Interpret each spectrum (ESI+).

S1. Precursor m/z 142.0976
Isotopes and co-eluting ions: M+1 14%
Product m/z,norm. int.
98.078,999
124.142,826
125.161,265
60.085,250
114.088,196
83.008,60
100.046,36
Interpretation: Ion formula C6H12N3O+; adduct and structure open. A better scan would help confirm this. Some main peaks are unassigned, so the spectrum may be mixed. RT = 906 s Energy setting: 35.

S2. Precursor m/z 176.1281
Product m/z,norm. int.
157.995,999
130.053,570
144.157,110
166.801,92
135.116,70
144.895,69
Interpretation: Ion formula probably C8H18NO3+. Some main peaks are unassigned, so the spectrum may be mixed. RT = 895 s Energy setting: 35.

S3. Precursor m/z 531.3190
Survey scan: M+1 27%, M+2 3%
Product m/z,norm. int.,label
293.212,999,C18H29O3+
222.211,248,
513.272,112,
322.159,41,
Interpretation: [M+H]+ of C28H42N4O6; best candidate, uncertain: Kukoamine A, O=C(CCc1ccc(O)c(O)c1)NCCCNCCCCNCCCNC(=O)CCc1ccc(O)c(O)c1. A better scan would help confirm this. RT = 881 s Energy setting: 35.
Candidates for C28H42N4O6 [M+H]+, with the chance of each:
- Kukoamine A, O=C(CCc1ccc(O)c(O)c1)NCCCNCCCCNCCCNC(=O)CCc1ccc(O)c(O)c1 (0.52)
- Kukoamine B, NCCCN(CCCCNCCCNC(=O)CCc1ccc(O)c(O)c1)C(=O)CCc1ccc(O)c(O)c1 (0.04)
- Kukoamine C, NCCCN(CCCCN(CCCN)C(=O)CCc1ccc(O)c(O)c1)C(=O)CCc1ccc(O)c(O)c1 (0.03)
- something else (0.41)

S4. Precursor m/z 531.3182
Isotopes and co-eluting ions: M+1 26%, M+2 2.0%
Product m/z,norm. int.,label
293.181,999,C11H25N4O5+
222.200,249,
513.309,130,C28H41N4O5+ (loss of H2O)
Interpretation: [M+H]+ of C28H42N4O6; best candidate, uncertain: Kukoamine A, O=C(CCc1ccc(O)c(O)c1)NCCCNCCCCNCCCNC(=O)CCc1ccc(O)c(O)c1. RT = 879 s Energy setting: 35.
Candidates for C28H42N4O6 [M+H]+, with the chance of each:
- Kukoamine A, O=C(CCc1ccc(O)c(O)c1)NCCCNCCCCNCCCNC(=O)CCc1ccc(O)c(O)c1 (0.56)
- something else (0.44)

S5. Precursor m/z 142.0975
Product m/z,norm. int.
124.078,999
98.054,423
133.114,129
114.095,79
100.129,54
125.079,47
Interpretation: Ion formula C6H12N3O+; adduct and structure open. A better scan would help confirm this. Some main peaks are unassigned, so the spectrum may be mixed. RT = 910 s Energy setting: 35.

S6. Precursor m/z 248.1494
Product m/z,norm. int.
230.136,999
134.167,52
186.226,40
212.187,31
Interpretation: Ion formula probably C11H22NO5+. A better scan would help confirm this. RT = 890 s Energy setting: 35.

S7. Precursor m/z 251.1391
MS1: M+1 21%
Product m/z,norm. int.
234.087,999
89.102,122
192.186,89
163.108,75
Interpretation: Ion formula probably C13H19N2O3+. A better scan would help confirm this. Some main peaks are unassigned, so the spectrum may be mixed. RT = 884 s Energy setting: 35.

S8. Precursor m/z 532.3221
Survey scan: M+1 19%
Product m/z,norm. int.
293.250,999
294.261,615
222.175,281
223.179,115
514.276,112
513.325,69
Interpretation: [M+H]+ of C28H42N4O6; best candidate, uncertain: Kukoamine A, O=C(CCc1ccc(O)c(O)c1)NCCCNCCCCNCCCNC(=O)CCc1ccc(O)c(O)c1. The selected precursor is its M+1 isotope peak. RT = 873 s Energy setting: 35.

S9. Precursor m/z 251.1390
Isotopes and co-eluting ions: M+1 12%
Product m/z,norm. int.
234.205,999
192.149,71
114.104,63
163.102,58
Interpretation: Ion formula probably C13H19N2O3+. A better scan would help confirm this. Some main peaks are unassigned, so the spectrum may be mixed. RT = 892 s Energy setting: 35.

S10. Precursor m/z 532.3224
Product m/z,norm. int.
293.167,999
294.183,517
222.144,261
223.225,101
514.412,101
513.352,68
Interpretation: Tentatively Kukoamine A, O=C(CCc1ccc(O)c(O)c1)NCCCNCCCCNCCCNC(=O)CCc1ccc(O)c(O)c1 or a related isomer (C28H42N4O6, [M+H]+). The selected precursor is its M+1 isotope peak. RT = 872 s Energy setting: 35.

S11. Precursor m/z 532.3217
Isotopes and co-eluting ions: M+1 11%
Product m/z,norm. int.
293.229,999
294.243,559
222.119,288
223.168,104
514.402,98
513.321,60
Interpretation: [M+H]+ of C28H42N4O6; best candidate, uncertain: Kukoamine A, O=C(CCc1ccc(O)c(O)c1)NCCCNCCCCNCCCNC(=O)CCc1ccc(O)c(O)c1. The selected precursor is its M+1 isotope peak. RT = 876 s Energy setting: 35.

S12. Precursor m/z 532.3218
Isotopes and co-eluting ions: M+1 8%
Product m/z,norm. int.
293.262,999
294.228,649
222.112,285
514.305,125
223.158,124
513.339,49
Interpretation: Ion formula probably C28H43N4O6+. The selected precursor is its M+1 isotope peak. RT = 878 s Energy setting: 35.

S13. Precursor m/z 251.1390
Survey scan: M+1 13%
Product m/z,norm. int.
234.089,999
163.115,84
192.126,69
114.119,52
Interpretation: Ion formula probably C13H19N2O3+. A better scan would help confirm this. Some main peaks are unassigned, so the spectrum may be mixed. RT = 887 s Energy setting: 35.

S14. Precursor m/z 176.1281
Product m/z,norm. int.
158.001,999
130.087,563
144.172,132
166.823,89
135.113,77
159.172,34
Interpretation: Ion formula probably C8H18NO3+. Some main peaks are unassigned, so the spectrum may be mixed. RT = 897 s Energy setting: 35.

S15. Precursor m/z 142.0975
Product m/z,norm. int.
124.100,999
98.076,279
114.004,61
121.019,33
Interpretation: Ion formula C6H12N3O+; adduct and structure open. A better scan would help confirm this. Some main peaks are unassigned, so the spectrum may be mixed. RT = 912 s Energy setting: 35.

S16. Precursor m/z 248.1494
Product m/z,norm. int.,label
230.138,999,C11H20NO4+ (loss of H2O)
202.211,44,
Interpretation: Ion formula probably C11H22NO5+. RT = 896 s Energy setting: 35.

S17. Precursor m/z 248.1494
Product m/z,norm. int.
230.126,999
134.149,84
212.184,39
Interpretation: Ion formula probably C11H22NO5+. A better scan would help confirm this. Some main peaks are unassigned, so the spectrum may be mixed. RT = 893 s Energy setting: 35.

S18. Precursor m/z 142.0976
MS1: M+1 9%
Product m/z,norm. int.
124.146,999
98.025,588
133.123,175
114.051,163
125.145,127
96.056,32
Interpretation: Ion formula C6H12N3O+; adduct and structure open. A better scan would help confirm this. Some main peaks are unassigned, so the spectrum may be mixed. RT = 908 s Energy setting: 35.

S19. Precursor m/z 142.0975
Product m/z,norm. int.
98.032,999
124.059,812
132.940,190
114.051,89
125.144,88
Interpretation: Ion formula probably C6H12N3O+. A better scan would help confirm this. Some main peaks are unassigned, so the spectrum may be mixed. RT = 885 s Energy setting: 35.

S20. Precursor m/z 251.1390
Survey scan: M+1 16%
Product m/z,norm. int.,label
234.137,999,
192.081,74,
163.039,73,C9H7O3+ (loss of C4H12N2)
114.092,60,C6H12NO+
Interpretation: Ion formula probably C13H19N2O3+. A better scan would help confirm this. RT = 890 s Energy setting: 35.

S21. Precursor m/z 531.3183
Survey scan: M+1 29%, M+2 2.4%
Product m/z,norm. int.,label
293.255,999,C13H33N4O3+
222.125,246,
513.278,109,
Interpretation: [M+H]+ of C28H42N4O6; best candidate, uncertain: Kukoamine A, O=C(CCc1ccc(O)c(O)c1)NCCCNCCCCNCCCNC(=O)CCc1ccc(O)c(O)c1. A better scan would help confirm this. RT = 878 s Energy setting: 35.
Candidates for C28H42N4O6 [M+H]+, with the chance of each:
- Kukoamine A, O=C(CCc1ccc(O)c(O)c1)NCCCNCCCCNCCCNC(=O)CCc1ccc(O)c(O)c1 (0.52)
- Kukoamine B, NCCCN(CCCCNCCCNC(=O)CCc1ccc(O)c(O)c1)C(=O)CCc1ccc(O)c(O)c1 (0.04)
- Kukoamine C, NCCCN(CCCCN(CCCN)C(=O)CCc1ccc(O)c(O)c1)C(=O)CCc1ccc(O)c(O)c1 (0.03)
- something else (0.41)

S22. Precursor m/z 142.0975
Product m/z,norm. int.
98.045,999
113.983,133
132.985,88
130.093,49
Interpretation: Ion formula probably C6H12N3O+. A better scan would help confirm this. Some main peaks are unassigned, so the spectrum may be mixed. RT = 887 s Energy setting: 35.

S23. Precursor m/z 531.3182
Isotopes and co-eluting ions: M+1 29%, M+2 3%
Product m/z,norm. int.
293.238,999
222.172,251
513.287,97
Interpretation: Ion formula probably C28H43N4O6+. A better scan would help confirm this. RT = 876 s Energy setting: 35.

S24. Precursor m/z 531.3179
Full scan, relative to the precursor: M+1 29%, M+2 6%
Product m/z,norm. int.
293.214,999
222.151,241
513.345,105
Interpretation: [M+H]+ of C28H42N4O6; best candidate, uncertain: Kukoamine A, O=C(CCc1ccc(O)c(O)c1)NCCCNCCCCNCCCNC(=O)CCc1ccc(O)c(O)c1. A better scan would help confirm this. RT = 873 s Energy setting: 35.
Candidates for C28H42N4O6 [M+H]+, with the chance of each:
- Kukoamine A, O=C(CCc1ccc(O)c(O)c1)NCCCNCCCCNCCCNC(=O)CCc1ccc(O)c(O)c1 (0.57)
- Kukoamine B, NCCCN(CCCCNCCCNC(=O)CCc1ccc(O)c(O)c1)C(=O)CCc1ccc(O)c(O)c1 (0.04)
- Kukoamine C, NCCCN(CCCCN(CCCN)C(=O)CCc1ccc(O)c(O)c1)C(=O)CCc1ccc(O)c(O)c1 (0.03)
- something else (0.36)

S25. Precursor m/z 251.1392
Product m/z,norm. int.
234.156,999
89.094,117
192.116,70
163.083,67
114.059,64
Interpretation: Ion formula probably C13H19N2O3+. A better scan would help confirm this. Some main peaks are unassigned, so the spectrum may be mixed. RT = 885 s Energy setting: 35.

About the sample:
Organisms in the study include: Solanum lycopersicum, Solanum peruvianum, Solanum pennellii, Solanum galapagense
Instrument: LTQ-FT (Thermo Fisher Scientific)
This injection: tissue: fruit; organism: Solanum pennellii; cultivar: LA0716
Study: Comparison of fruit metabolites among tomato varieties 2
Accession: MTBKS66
